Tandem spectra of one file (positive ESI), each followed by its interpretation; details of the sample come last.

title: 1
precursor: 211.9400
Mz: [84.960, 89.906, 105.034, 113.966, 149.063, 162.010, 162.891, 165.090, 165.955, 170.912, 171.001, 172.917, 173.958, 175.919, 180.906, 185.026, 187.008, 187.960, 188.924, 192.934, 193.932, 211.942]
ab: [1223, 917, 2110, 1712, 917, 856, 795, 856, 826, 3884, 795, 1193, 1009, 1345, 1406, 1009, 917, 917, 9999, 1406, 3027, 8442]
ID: Likely inorganic or metal-containing ion. Confidence 0.65. RT = 11.1 min

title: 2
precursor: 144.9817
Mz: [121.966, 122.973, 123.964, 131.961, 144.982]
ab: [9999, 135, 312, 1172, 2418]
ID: Likely inorganic or metal-containing ion. Confidence 0.80. RT = 11.0 min

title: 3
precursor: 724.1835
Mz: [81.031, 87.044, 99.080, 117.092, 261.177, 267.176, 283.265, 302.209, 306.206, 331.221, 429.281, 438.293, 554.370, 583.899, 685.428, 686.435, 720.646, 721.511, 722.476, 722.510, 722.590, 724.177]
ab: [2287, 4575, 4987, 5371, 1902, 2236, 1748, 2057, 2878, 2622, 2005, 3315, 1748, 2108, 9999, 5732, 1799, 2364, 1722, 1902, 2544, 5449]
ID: Fragments with one fitting formula: 99.080 C6H11O+, 87.044 C4H7O2+. Formula: undetermined. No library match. RT = 10.8 min

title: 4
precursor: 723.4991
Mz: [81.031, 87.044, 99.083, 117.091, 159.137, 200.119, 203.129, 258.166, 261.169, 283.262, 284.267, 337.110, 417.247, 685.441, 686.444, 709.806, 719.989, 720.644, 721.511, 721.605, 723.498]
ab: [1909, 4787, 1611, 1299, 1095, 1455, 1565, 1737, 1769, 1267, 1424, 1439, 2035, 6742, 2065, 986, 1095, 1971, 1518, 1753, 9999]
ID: Fragments with one fitting formula: 117.091 C6H13O2+, 87.044 C4H7O2+. Formula: undetermined. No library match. RT = 10.7 min

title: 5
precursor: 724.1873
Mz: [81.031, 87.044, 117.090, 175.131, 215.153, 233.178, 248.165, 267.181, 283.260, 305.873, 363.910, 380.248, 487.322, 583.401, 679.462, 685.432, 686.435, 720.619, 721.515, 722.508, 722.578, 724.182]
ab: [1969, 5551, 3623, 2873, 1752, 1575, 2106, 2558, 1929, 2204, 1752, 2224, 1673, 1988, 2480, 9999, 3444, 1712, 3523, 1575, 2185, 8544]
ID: Fragments with one fitting formula: 117.090 C6H13O2+, 87.044 C4H7O2+. Formula: undetermined. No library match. RT = 10.8 min

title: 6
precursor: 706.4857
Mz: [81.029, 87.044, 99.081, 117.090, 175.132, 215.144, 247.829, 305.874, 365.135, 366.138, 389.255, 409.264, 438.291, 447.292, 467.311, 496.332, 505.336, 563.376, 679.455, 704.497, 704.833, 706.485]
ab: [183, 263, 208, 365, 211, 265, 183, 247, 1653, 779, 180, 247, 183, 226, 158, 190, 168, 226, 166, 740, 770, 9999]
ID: Fragments with one fitting formula: 117.090 C6H13O2+, 99.081 C6H11O+, 87.044 C4H7O2+. Formula: undetermined. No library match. RT = 10.6 min

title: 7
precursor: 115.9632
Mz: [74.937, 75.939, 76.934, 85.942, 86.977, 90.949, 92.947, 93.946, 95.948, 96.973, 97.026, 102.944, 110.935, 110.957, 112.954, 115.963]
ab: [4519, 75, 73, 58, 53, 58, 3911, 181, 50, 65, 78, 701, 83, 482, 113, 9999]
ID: Likely inorganic or metal-containing ion. Confidence 0.80. RT = 11.1 min

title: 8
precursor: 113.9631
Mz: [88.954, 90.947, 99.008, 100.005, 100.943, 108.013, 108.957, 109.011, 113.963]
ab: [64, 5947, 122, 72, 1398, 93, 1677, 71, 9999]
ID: Likely inorganic or metal-containing ion. Confidence 0.80. RT = 11.1 min

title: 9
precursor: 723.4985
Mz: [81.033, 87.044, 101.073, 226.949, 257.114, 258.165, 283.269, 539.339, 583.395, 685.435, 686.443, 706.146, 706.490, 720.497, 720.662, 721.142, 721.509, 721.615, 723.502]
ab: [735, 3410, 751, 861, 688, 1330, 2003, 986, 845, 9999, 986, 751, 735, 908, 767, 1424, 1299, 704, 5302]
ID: Fragments with one fitting formula: 87.044 C4H7O2+, 81.033 C5H5O+. Formula: undetermined. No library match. RT = 10.7 min

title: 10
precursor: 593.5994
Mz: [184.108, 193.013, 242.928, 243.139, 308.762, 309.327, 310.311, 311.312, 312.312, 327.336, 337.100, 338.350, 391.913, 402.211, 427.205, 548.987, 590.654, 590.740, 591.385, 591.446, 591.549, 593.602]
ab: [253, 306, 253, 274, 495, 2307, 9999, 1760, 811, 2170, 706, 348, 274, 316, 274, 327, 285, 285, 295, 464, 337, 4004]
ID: The ion is C38H77N2O2+. This scan alone may not settle the call. RT = 10.9 min

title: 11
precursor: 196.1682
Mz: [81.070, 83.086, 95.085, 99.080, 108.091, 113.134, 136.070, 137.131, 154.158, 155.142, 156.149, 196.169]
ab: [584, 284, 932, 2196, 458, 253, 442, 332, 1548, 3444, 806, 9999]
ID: Precursor loses C2H2O to 154.158. Fragments with one fitting formula: 99.080 C6H11O+, 95.085 C7H11+, 81.070 C6H9+. Formula: undetermined. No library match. RT = 11.0 min

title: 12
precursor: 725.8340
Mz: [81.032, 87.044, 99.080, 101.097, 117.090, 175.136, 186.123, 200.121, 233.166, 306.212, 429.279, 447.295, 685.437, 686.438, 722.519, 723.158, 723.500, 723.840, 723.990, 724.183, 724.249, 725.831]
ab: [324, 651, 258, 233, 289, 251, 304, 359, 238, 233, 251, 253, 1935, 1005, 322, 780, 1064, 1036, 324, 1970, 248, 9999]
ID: Fragments with one fitting formula: 99.080 C6H11O+, 87.044 C4H7O2+. Formula: undetermined. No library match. RT = 10.8 min

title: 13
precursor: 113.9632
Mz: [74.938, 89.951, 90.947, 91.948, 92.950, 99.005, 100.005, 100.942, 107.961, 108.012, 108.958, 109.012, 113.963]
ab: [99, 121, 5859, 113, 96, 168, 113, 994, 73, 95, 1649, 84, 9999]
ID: Likely inorganic or metal-containing ion. Confidence 0.80. RT = 11.1 min

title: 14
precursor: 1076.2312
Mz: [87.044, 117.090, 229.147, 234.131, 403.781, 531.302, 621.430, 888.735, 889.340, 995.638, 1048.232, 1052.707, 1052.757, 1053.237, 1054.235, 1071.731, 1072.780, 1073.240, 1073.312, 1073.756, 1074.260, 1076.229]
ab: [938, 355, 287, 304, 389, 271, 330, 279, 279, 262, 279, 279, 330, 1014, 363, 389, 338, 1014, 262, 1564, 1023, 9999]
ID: Precursor loses CO to 1048.232. Fragments with one fitting formula: 117.090 C6H13O2+, 87.044 C4H7O2+. Formula: undetermined. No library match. RT = 10.7 min

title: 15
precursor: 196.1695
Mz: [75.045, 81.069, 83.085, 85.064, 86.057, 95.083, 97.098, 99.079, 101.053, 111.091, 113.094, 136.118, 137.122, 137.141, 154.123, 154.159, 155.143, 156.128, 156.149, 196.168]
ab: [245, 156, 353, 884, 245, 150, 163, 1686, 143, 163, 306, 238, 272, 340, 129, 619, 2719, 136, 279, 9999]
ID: The ion is C12H22NO+. This scan alone may not settle the call. Confidence 0.96. RT = 11.0 min.
Assigned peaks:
- 81.069: C6H9+ (C6H13NO lost)
- 83.085: C6H11+ (C6H11NO lost)
- 85.064: C5H9O+ (C7H13N lost)
- 154.159: C10H20N+ (C2H2O lost)
- 155.143: C10H19O+ (C2H3N lost)
- 196.168: C12H22NO+ (precursor)

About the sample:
Sample origin: Homo sapiens
MS platform: maXis
Sample: material: feces
Title: Danone fermentation study
Accession: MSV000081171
